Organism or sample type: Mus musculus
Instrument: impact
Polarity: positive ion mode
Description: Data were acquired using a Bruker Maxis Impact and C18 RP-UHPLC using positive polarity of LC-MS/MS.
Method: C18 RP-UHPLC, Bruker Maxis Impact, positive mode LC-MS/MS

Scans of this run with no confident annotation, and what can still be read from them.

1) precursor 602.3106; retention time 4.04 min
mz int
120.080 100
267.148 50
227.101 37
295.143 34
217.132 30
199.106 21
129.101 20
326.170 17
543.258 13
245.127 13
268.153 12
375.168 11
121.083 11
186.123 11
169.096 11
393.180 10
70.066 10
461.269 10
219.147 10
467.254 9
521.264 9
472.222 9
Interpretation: Small ions: 70.066 C4H8N+.

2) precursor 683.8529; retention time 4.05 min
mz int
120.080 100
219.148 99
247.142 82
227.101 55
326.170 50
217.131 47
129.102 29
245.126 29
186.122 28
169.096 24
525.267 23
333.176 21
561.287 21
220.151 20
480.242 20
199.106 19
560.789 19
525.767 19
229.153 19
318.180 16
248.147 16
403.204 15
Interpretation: No annotation.

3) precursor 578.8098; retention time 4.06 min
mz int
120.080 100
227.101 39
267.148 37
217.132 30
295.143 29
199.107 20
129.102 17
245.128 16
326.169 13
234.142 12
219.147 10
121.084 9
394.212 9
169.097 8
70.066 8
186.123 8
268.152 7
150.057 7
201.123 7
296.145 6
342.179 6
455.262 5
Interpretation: Small ions: 70.066 C4H8N+.
